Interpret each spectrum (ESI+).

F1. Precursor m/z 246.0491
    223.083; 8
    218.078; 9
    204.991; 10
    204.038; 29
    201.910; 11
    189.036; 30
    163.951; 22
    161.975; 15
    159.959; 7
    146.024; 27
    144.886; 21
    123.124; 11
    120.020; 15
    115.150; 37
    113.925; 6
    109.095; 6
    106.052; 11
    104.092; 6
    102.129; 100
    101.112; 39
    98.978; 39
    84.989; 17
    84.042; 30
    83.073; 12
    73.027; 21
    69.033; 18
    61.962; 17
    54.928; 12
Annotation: Losses from the precursor: C2H2O to 204.038. RT 6.4 min.

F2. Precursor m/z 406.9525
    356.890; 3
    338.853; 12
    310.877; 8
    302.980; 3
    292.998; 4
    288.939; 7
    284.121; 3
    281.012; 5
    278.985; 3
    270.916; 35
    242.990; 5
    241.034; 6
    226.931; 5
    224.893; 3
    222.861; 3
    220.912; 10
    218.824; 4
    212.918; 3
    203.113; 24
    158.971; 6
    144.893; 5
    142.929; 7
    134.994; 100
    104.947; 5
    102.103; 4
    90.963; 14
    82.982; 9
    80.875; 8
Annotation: Reads as inorganic or metal-containing ion. Estimated probability 0.65. RT 6.4 min.

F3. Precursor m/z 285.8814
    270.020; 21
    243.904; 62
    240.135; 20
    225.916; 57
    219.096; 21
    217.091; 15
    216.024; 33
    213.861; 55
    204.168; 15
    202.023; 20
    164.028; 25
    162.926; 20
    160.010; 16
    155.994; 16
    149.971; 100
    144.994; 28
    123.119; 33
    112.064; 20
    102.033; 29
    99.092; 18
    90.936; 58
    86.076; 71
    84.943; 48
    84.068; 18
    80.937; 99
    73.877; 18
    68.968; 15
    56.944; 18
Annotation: Unassigned. RT 6.4 min.

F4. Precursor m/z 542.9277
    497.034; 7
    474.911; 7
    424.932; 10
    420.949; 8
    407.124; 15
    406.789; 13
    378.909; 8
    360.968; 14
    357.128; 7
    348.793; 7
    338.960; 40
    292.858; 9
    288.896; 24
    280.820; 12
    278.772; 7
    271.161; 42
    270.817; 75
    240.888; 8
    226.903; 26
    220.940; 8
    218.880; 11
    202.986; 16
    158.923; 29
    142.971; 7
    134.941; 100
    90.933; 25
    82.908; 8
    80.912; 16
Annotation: Reads as inorganic or metal-containing ion. Estimated probability 0.65. RT 6.4 min.

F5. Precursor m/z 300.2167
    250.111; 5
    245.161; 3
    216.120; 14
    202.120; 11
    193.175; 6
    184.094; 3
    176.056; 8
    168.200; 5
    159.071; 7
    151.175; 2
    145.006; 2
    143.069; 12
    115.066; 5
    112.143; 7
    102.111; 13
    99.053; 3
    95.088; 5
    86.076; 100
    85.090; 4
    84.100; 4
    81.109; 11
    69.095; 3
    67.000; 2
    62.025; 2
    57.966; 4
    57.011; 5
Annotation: Ion formula C16H30NO4+; adduct and structure open. This scan alone may not settle the call. Some main peaks are unassigned, so the spectrum may be mixed. RT 6.4 min.

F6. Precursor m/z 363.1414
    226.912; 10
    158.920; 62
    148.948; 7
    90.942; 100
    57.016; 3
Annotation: Tentative composition C17H24NaO7+. Another ion of the same compound would help confirm this. Some main peaks are unassigned, so the spectrum may be mixed. RT 6.4 min.

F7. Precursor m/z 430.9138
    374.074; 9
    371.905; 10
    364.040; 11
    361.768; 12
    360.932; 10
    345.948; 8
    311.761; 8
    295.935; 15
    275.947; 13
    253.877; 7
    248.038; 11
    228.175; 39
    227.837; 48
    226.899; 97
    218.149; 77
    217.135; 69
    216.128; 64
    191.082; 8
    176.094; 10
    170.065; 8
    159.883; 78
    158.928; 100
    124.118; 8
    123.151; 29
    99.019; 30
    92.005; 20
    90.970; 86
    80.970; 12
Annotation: Reads as salt cluster ion (C6H6O12Na7+). This scan alone may not settle the call. Estimated probability 0.83. RT 6.4 min.

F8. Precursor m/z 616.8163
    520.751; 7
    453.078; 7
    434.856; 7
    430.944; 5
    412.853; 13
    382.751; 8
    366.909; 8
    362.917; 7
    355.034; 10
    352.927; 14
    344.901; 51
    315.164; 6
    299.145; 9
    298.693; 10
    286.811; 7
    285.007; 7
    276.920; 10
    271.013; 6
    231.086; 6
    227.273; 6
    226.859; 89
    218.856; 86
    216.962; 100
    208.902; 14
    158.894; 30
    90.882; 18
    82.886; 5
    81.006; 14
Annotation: Reads as inorganic or metal-containing ion. Estimated probability 0.65. RT 6.4 min.

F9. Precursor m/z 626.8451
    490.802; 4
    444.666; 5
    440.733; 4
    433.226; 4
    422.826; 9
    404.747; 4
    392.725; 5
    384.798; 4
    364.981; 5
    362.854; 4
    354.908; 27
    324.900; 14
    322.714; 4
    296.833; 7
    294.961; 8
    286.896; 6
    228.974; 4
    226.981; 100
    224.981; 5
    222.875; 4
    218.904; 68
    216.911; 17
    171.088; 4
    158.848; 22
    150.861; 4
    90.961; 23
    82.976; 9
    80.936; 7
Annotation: Reads as inorganic or metal-containing ion. Estimated probability 0.65. RT 6.4 min.

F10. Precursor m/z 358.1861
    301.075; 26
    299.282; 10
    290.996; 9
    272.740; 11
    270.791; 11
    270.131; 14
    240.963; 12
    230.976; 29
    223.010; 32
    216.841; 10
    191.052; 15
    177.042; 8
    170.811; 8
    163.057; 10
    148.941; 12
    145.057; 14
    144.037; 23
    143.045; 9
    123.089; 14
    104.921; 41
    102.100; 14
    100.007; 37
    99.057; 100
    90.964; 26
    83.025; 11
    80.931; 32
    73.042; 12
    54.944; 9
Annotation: Tentative composition C17H28NO7+. This scan alone may not settle the call. Some main peaks are unassigned, so the spectrum may be mixed. RT 6.4 min.

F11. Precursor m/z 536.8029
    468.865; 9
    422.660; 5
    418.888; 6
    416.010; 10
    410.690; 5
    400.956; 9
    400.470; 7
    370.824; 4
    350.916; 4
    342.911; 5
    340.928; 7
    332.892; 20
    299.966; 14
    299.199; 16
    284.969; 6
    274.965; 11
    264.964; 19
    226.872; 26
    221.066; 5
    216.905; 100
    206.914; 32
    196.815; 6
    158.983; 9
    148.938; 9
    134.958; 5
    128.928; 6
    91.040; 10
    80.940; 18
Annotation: Reads as inorganic or metal-containing ion. Estimated probability 0.65. RT 6.4 min.

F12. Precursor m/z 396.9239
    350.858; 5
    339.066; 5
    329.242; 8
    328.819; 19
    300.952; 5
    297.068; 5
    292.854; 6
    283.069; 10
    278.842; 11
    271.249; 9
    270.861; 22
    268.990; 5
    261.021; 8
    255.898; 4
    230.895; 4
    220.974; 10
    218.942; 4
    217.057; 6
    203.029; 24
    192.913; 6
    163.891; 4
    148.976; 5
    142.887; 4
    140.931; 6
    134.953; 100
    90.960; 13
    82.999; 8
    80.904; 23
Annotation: Reads as inorganic or metal-containing ion. Estimated probability 0.65. RT 6.4 min.

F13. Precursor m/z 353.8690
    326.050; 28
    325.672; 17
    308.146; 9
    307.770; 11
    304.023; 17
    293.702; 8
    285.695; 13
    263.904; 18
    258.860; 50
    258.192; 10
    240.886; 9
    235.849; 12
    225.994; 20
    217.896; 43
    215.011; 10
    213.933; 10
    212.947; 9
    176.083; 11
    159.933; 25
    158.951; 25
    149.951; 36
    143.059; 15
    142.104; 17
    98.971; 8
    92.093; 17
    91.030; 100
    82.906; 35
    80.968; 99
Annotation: Reads as inorganic or metal-containing ion. Estimated probability 0.65. RT 6.4 min.

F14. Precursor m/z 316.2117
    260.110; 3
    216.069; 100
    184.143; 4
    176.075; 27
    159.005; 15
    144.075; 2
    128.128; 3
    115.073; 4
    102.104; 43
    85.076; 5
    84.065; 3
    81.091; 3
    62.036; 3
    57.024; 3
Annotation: Tentative composition C16H30NO5+. This scan alone may not settle the call. Some main peaks are unassigned, so the spectrum may be mixed. RT 6.4 min.

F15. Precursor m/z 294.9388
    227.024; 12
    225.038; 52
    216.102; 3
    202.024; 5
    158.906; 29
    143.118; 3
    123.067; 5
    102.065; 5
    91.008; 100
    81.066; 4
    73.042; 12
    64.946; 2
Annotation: Reads as salt cluster ion (C4O4F6Na3+). This scan alone may not settle the call. Estimated probability 0.87. RT 6.4 min.

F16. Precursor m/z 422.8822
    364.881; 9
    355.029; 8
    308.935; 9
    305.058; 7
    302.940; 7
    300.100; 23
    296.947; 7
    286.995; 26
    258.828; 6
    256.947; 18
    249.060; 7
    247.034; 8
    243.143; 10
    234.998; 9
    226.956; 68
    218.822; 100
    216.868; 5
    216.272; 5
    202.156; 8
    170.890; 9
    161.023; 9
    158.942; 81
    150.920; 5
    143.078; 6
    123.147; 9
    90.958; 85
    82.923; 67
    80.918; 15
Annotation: Reads as inorganic or metal-containing ion. Estimated probability 0.65. RT 6.4 min.

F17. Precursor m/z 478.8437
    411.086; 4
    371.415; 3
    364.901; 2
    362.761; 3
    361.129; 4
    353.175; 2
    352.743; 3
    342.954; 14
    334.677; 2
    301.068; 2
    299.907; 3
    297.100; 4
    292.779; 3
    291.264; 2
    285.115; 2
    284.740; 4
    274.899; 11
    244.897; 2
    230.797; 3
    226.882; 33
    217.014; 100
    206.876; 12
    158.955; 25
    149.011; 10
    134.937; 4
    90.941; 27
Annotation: Reads as inorganic or metal-containing ion. This scan alone may not settle the call. Estimated probability 0.78. RT 6.4 min.

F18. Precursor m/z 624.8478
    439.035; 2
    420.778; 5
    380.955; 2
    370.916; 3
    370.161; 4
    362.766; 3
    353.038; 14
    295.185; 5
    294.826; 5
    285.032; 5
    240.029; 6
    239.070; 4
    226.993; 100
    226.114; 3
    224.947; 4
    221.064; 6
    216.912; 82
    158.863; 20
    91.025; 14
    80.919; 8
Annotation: Reads as inorganic or metal-containing ion. This scan alone may not settle the call. Estimated probability 0.78. RT 6.4 min.

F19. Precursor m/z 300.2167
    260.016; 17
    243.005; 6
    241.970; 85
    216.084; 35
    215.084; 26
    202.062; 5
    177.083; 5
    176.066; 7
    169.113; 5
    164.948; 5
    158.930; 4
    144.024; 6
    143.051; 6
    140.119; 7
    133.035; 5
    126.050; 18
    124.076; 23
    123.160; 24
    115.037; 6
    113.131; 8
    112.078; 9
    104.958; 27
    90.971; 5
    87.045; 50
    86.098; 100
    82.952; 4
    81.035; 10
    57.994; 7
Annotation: Tentative composition C16H30NO4+. Some main peaks are unassigned, so the spectrum may be mixed. RT 6.4 min.

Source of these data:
Source: Homo sapiens
Instrument: Orbitrap Eclipse
Material: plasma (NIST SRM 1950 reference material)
Method: MS/MS in quadrupole linear ion trap
Study: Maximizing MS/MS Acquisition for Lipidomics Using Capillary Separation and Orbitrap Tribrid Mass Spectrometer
Keywords: lipidomics, nanoLC, tribrid instrument
Accession: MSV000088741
